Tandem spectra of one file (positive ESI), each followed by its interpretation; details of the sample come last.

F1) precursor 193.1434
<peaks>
m/z=57.034; rel=4; ann=C3H5O+
m/z=59.049; rel=100; ann=C3H7O+
</peaks>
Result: Likely formula C9H20O4 ([M+H]+, ion C9H21O4+). RT 518 s. Energy setting: 35.
Possible structures for C9H20O4 [M+H]+ (probability): 2-[2-(2-hydroxypropoxy)propoxy]propan-1-ol, CC(O)COC(C)COC(C)CO: 0.30 | 3-[3-(3-hydroxypropoxy)propoxy]propan-1-ol, OCCCOCCCOCCCO: 0.10 | CC(CO)OCCCOCCCO (in silico): 0.03 | not listed: 0.57

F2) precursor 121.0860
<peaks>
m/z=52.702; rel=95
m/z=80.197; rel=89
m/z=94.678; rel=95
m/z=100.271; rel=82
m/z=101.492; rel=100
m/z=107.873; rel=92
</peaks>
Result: The ion is C5H13O3+. This scan alone may not settle the call. Much of the strong signal is not assigned to this ion. RT 519 s. Energy setting: 35.

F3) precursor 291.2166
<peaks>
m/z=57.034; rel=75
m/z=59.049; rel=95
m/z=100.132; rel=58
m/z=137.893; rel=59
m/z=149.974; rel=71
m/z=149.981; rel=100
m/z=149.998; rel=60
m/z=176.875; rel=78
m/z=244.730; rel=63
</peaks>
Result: The ion is C15H31O5+. This scan alone may not settle the call. Much of the strong signal is not assigned to this ion. RT 521 s. Energy setting: 35.

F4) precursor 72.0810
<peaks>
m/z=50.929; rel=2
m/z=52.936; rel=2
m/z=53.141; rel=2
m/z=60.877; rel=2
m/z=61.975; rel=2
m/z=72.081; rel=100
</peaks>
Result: Ion formula probably C4H10N+. RT 521 s. Energy setting: 35.

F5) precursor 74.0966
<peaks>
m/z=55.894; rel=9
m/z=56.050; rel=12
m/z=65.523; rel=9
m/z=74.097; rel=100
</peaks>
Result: The ion is C4H12N+. This scan alone may not settle the call. RT 522 s. Energy setting: 35.

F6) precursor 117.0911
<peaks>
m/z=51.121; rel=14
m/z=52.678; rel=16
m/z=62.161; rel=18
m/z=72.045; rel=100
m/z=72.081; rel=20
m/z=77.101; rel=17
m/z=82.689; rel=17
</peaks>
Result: Likely formula C6H12O2 ([M+H]+, ion C6H13O2+). Much of the strong signal is not assigned to this ion. RT 524 s. Energy setting: 35.

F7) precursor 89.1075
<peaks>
m/z=72.081; rel=100; ann=C4H10N+ loss of NH3
</peaks>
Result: [M+H]+ of C4H12N2, probably Putrescine, NCCCCN. Likely class: Organonitrogen compounds. RT 525 s. Energy setting: 35.
Possible structures for C4H12N2 [M+H]+ (probability): Putrescine, NCCCCN: 0.76 | not listed: 0.24

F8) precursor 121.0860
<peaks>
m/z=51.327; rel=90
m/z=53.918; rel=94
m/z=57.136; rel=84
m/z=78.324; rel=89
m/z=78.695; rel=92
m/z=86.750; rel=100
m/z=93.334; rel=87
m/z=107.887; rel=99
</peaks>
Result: The ion is C5H13O3+. This scan alone may not settle the call. Much of the strong signal is not assigned to this ion. RT 525 s. Energy setting: 35.

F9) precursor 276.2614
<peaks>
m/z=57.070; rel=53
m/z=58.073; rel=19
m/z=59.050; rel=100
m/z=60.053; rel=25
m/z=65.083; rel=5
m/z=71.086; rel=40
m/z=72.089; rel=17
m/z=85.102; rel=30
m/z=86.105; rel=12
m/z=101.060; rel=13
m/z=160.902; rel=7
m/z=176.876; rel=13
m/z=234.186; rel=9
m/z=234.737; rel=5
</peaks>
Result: Likely formula C16H34O3 ([M+H]+, ion C16H35O3+). What was isolated is the M+1 isotope of that ion. RT 526 s. Energy setting: 35.

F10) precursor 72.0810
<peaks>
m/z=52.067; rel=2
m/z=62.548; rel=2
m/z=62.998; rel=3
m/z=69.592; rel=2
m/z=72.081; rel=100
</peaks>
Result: Ion formula probably C4H10N+. Another ion of the same compound would help confirm this. RT 527 s. Energy setting: 35.

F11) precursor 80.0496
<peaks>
m/z=51.023; rel=1; ann=C4H3+ loss of CH3N
m/z=53.039; rel=8; ann=C4H5+ loss of HCN
m/z=80.050; rel=100; ann=precursor
</peaks>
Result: The ion is C5H6N+. RT 527 s. Energy setting: 35.

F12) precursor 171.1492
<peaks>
m/z=55.055; rel=41; ann=C4H7+
m/z=70.908; rel=16
m/z=72.045; rel=100; ann=C3H6NO+ loss of C6H13N
m/z=83.086; rel=28; ann=C6H11+ loss of C3H8N2O
m/z=89.071; rel=59; ann=C3H9N2O+ loss of C6H10
m/z=94.930; rel=28
m/z=99.874; rel=17
m/z=134.038; rel=17
m/z=171.149; rel=53; ann=precursor
</peaks>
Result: Tentatively 3-Cyclohexyl-1,1-dimethylurea, CN(C)C(=O)NC1CCCCC1 (C9H18N2O, [M+H]+). RT 527 s. Energy setting: 35.
Possible structures for C9H18N2O [M+H]+ (probability): 3-Cyclohexyl-1,1-dimethylurea, CN(C)C(=O)NC1CCCCC1: 0.59 | N,N,4,4,6-pentamethyl-5,6-dihydro-1,3-oxazin-2-amine, CC1CC(C)(C)N=C(N(C)C)O1: 0.05 | not listed: 0.36

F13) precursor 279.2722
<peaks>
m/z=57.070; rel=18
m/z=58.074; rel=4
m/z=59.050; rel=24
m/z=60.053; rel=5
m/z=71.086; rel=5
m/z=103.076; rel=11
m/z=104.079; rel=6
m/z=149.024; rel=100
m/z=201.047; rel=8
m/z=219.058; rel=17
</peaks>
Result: The ion is C15H36NO3+. What was isolated is the M+1 isotope of that ion. The spectrum may be mixed. RT 527 s. Energy setting: 35.

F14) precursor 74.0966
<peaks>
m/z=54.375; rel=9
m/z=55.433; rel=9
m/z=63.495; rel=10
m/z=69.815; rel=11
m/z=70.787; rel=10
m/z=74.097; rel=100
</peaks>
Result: The ion is C4H12N+. This scan alone may not settle the call. RT 528 s. Energy setting: 35.

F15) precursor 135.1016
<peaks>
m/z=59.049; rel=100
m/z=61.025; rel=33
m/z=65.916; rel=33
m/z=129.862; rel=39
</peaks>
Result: Likely formula C6H14O3 ([M+H]+, ion C6H15O3+). Much of the strong signal is not assigned to this ion. RT 529 s. Energy setting: 35.

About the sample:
Organism: Vibrio cholerae
Mass spectrometer: Thermo Fusion Orbitrap
Method: hilic pos
Material: bacterial cells
Strain: N16961 background
This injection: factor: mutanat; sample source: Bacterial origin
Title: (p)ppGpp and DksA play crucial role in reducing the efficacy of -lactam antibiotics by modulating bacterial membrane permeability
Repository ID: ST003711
